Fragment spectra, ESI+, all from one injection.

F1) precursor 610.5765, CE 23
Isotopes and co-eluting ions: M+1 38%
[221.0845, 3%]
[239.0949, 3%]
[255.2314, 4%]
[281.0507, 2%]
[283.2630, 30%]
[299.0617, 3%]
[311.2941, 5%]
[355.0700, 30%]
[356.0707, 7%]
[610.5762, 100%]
Likely siloxane background ion. A better scan would help confirm this. Elutes at 6.5 min.

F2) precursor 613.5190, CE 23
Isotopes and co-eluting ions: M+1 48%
[67.0542, 3%] C5H7+
[71.0854, 3%] C5H11+
[81.0700, 4%] C6H9+
[83.0854, 3%] C6H11+
[91.0543, 2%] C7H7+
[95.0853, 4%] C7H11+
[107.0854, 2%] C8H11+
[109.1011, 3%] C8H13+
[119.0854, 3%] C9H11+
[123.1167, 2%] C9H15+
[133.1011, 2%] C10H13+
[191.1792, 2%] C14H23+
[203.0814, 4%]
[203.1794, 5%] C15H23+
[253.2533, 3%] C17H33O+
[269.2259, 2%] C20H29+
[325.2739, 2%] C20H37O3+
[327.2893, 35%] C20H39O3+
[339.2892, 12%] C21H39O3+
[357.0671, 2%]
[381.3004, 2%] C23H41O4+
[613.5186, 100%] precursor
Ion formula probably C40H69O4+. Elutes at 6.6 min.

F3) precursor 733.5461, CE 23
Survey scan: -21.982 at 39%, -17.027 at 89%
[184.0733, 100%] C5H15NO4P+
[185.0771, 23%]
[186.0776, 15%]
[733.5460, 24%] precursor
Ion formula probably C39H78N2O8P+. This ion alone may not settle the call. Elutes at 6.8 min.

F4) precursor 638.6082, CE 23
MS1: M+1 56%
[283.2632, 16%] C18H35O2+
[311.2945, 17%] C20H39O2+
[638.6079, 100%] precursor
Composition C40H80NO4+; not identified further. Elutes at 7.0 min.

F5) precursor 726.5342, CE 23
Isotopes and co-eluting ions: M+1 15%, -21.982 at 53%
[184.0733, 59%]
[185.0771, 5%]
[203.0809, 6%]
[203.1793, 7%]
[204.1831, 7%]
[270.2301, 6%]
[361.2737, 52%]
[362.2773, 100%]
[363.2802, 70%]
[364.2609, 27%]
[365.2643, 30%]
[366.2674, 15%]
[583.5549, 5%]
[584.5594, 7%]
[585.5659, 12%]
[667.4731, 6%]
Ion formula probably C41H75NO7P+. The selected precursor is its M+2 isotope peak. Elutes at 7.4 min.

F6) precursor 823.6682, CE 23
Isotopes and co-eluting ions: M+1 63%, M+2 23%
[184.0732, 100%] C5H15NO4P+
[640.5352, 14%]
[764.5278, 24%]
C48H92N2O6P+; most likely C48H91N2O6P as [M+H]+. No structure assigned. Likely class: Sphingolipids. Elutes at 7.9 min.

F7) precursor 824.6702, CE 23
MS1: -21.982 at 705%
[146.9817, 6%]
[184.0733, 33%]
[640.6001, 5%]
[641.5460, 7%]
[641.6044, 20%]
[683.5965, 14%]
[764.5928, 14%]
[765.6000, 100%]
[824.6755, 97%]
Probably SM 41:1;O2, C46H93N2O6P, as [M+Na]+. The selected precursor is its M+1 isotope peak. Elutes at 8.3 min.

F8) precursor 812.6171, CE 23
[184.0732, 100%] C5H15NO4P+
[207.9982, 8%]
[632.6337, 25%] C42H82NO2+
[650.6442, 13%] C42H84NO3+
[671.5968, 14%] C44H79O4+
[753.5978, 13%]
Ion formula probably C46H87NO8P+. Likely class: Glycerophospholipids. The spectrum may be mixed. Elutes at 8.4 min.

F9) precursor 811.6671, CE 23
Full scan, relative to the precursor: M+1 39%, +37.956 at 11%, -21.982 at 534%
[86.0964, 7%] C5H12N+
[184.0732, 35%] C5H15NO4P+
[207.9980, 6%]
[628.5988, 16%]
[752.5931, 100%] C44H83NO6P+
[811.6722, 79%] precursor
Probably SM 42:3;O2, C47H91N2O6P, as [M+H]+. A better scan would help confirm this. Elutes at 8.5 min.

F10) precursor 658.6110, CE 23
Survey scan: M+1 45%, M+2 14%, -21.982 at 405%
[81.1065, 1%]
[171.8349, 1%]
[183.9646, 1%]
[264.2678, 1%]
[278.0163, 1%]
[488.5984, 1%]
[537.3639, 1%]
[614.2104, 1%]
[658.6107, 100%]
Composition C41H81NNaO3+; not identified further. This ion alone may not settle the call. Elutes at 8.9 min.

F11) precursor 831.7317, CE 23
[184.0732, 100%] C5H15NO4P+
[355.0700, 23%]
[429.0897, 5%]
[690.6451, 11%]
[831.7421, 13%]
Probably SM 43:0;O2, C48H99N2O6P, as [M+H]+. The spectrum may be mixed. Elutes at 9.2 min.

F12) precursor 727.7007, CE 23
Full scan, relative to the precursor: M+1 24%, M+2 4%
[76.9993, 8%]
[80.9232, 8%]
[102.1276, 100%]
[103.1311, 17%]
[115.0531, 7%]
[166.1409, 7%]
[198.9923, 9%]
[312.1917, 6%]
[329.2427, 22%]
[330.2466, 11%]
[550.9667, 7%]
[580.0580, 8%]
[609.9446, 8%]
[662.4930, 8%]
Ion formula probably C45H92NO5+. The selected precursor is its M+1 isotope peak. Elutes at 9.4 min.

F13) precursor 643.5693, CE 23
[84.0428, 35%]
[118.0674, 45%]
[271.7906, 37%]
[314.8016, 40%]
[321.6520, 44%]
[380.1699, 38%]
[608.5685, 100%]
Composition C38H76NO6+; not identified further. The selected precursor is its M+1 isotope peak. The spectrum may be mixed. Elutes at 9.4 min.

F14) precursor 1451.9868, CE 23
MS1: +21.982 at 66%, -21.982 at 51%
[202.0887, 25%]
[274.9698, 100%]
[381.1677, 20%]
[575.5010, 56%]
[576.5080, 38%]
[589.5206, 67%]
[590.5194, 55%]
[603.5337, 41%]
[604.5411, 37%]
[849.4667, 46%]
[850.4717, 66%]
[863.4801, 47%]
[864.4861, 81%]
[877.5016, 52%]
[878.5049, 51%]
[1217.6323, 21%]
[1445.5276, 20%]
Ion formula probably C79H146NaO17P2+. A better scan would help confirm this. Some main peaks are unassigned, so the spectrum may be mixed. Elutes at 10.6 min.

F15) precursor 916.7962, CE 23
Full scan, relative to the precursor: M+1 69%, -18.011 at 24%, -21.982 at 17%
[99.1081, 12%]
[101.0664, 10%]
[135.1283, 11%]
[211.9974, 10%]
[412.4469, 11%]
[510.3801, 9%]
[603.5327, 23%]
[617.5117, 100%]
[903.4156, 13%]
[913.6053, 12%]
Composition C57H106NO7+; not identified further. A better scan would help confirm this. Elutes at 10.7 min.

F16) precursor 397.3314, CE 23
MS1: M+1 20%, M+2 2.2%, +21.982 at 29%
[57.0699, 8%] C4H9+
[67.0542, 1%] C5H7+
[71.0855, 3%] C5H11+
[76.0596, 1%]
[81.0699, 7%] C6H9+
[83.0854, 1%] C6H11+
[85.1012, 1%] C6H13+
[95.0856, 1%] C7H11+
[99.0803, 2%] C6H11O+
[103.9993, 1%]
[109.1013, 1%] C8H13+
[127.1117, 12%] C8H15O+
[137.1328, 1%] C10H17+
[145.1227, 1%] C8H17O2+
[155.1430, 11%] C10H19O+
[202.0657, 1%]
[225.1845, 1%] C14H25O2+
[358.3447, 1%]
[389.4698, 1%]
[390.2109, 1%]
[394.2577, 1%]
[397.3312, 100%] precursor
Composition C24H45O4+; not identified further. Likely class: Fatty Acyls. Elutes at 10.7 min.
Structure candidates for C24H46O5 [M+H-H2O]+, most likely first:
  18% [2-(hydroxymethyl)-2-(octanoyloxymethyl)butyl] decanoate, CCCCCCCCCC(=O)OCC(CC)(CO)COC(=O)CCCCCCC
  82% not listed

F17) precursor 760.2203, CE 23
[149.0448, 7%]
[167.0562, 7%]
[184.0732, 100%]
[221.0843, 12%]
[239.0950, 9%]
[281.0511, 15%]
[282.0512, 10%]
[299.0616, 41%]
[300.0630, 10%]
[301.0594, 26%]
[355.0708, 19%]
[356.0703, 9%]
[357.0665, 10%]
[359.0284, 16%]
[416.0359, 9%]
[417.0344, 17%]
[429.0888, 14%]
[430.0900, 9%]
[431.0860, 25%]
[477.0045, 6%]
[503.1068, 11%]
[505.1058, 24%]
Formula: undetermined. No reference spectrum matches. The spectrum may be mixed. Elutes at 10.8 min.

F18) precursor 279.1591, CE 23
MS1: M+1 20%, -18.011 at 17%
[149.0232, 100%] C8H5O3+
[167.0341, 23%] C8H7O4+
Composition C16H23O4+; not identified further. Likely class: Benzene and substituted derivatives. A better scan would help confirm this. Elutes at 13.2 min.
Structure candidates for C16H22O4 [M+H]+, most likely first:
  14% Dibutyl phthalate, CCCCOC(=O)c1ccccc1C(=O)OCCCC
  4% Diisobutyl phthalate, CC(C)COC(=O)c1ccccc1C(=O)OCC(C)C
  4% Octyl hydrogen phthalate, CCCCCCCCOC(=O)c1ccccc1C(=O)O
  78% not listed

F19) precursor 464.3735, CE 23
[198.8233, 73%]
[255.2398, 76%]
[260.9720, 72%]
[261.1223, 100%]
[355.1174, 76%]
Ion formula probably C28H50NO4+. Some main peaks are unassigned, so the spectrum may be mixed. The spectrum may be mixed. Elutes at 18.0 min.

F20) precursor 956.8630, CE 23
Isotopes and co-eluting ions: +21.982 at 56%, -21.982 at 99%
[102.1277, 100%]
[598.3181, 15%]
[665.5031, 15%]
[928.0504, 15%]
Ion formula probably C61H114NO6+. Likely class: Glycerolipids. Elutes at 19.3 min.

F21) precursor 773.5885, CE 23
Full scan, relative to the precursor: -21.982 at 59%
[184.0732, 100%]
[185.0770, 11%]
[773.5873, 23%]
Ion formula probably C43H83NO8P+. Elutes at 22.4 min.

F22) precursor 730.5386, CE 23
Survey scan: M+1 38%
[98.8846, 17%]
[114.0824, 17%]
[184.0731, 100%] C5H15NO4P+
[199.0045, 19%]
[442.9634, 18%]
[589.5195, 35%] C38H69O4+
[730.5391, 20%] precursor
Ion formula probably C40H77NO8P+. Likely class: Glycerophospholipids. Elutes at 22.5 min.

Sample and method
Sample origin: Homo sapiens
Instrument: Thermo Orbitrap Exploris 240
Study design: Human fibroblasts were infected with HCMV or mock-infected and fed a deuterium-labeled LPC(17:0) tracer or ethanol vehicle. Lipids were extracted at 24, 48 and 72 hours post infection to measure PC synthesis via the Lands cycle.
Material: cultured fibroblast cells
Treatment: mock infection
Strain: HFF-hTERT fibroblasts
Time: 48 hours post infection
This injection: infection status: Uninfected
Data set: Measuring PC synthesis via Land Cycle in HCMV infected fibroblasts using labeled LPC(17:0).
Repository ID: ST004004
